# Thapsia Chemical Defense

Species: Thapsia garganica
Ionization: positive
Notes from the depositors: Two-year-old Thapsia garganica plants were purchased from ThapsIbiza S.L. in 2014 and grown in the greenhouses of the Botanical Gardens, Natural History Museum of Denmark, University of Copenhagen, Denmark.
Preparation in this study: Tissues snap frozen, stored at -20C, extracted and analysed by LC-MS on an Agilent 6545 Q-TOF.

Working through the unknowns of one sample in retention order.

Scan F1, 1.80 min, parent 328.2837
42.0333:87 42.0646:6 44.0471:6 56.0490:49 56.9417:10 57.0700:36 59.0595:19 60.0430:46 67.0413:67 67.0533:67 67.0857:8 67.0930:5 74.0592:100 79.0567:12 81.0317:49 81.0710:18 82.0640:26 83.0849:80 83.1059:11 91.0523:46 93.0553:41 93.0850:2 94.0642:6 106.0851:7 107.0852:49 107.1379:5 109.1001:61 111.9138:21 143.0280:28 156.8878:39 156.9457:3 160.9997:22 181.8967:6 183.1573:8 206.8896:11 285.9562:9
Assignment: C19H38NO3+; most likely C19H37NO3 as [M+H]+. No structure assigned.
Annotated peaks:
42.0333 C2H4N+
56.0490 C3H6N+
57.0700 C4H9+
67.0533 C5H7+
74.0592 C3H8NO+
82.0640 C5H8N+
83.0849 C6H11+
93.0553 C3H9O3+
94.0642 C6H8N+
106.0851 C4H12NO2+
107.0852 C8H11+
109.1001 C8H13+

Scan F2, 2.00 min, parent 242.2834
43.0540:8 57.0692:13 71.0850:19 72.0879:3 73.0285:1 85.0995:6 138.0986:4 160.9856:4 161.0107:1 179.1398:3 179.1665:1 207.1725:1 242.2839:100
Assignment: The ion is C16H36N+. Likely class: Organonitrogen compounds. This scan alone may not settle the call.
Annotated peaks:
43.0540 C3H7+
57.0692 C4H9+
71.0850 C5H11+
242.2839 C16H36N+ precursor

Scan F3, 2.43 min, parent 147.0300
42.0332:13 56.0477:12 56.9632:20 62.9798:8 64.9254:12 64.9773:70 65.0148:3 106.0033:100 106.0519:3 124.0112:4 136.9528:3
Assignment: Reads as inorganic or metal-containing ion.

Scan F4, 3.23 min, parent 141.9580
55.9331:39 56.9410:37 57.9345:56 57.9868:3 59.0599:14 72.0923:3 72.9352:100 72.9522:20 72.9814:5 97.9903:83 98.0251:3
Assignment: Reads as inorganic or metal-containing ion. This scan alone may not settle the call.

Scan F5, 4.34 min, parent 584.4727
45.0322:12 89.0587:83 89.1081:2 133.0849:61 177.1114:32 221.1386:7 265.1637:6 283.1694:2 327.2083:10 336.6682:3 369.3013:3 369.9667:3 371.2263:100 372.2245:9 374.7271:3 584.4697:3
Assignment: Tentatively CCCCCCCCCCCCCCOCCOCCOCCOCCOCCOCCOCCOCCO or a related isomer (C30H62O9, [M+NH4]+). Likely class: Organooxygen compounds.
Annotated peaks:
45.0322 C2H5O+
89.0587 C4H9O2+
133.0849 C6H13O3+
177.1114 C8H17O4+
221.1386 C10H21O5+
265.1637 C12H25O6+
371.2263 C16H35O9+
372.2245 C15H34NO9+
584.4697 C30H66NO9+ precursor
Candidates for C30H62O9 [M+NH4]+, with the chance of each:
CCCCCCCCCCCCCCOCCOCCOCCOCCOCCOCCOCCOCCO, p=0.58
none of these, p=0.42

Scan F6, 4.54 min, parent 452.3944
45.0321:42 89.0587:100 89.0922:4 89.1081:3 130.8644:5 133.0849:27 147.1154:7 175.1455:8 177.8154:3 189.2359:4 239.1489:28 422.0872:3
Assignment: C24H54NO6+; most likely C24H50O6 as [M+NH4]+. No structure assigned. Likely class: Organooxygen compounds. This scan alone may not settle the call.
Annotated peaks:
147.1154 C11H15+
239.1489 C10H23O6+
Candidates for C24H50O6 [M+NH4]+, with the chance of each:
CCCCCCCCCCCCCCOCCOCCOCCOCCOCCO, p=0.38
CCCCCCCCCCCCC(C)OCCOCCOCCOCCOCCO (in silico), p=0.04
none of these, p=0.58

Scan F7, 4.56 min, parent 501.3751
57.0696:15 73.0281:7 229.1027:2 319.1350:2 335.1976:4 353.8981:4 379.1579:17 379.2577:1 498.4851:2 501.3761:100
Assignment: Tentative composition C26H54NaO7+. Another ion of the same compound would help confirm this.

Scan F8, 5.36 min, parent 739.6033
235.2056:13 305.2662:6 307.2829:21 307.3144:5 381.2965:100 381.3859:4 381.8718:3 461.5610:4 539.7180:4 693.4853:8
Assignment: The ion is C42H84NaO8+. This scan alone may not settle the call.
Annotated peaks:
235.2056 C16H27O+
305.2662 C17H37O4+

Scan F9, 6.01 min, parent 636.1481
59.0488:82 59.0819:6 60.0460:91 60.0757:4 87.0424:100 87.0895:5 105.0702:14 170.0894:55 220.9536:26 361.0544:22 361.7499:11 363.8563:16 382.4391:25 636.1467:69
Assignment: Unknown.
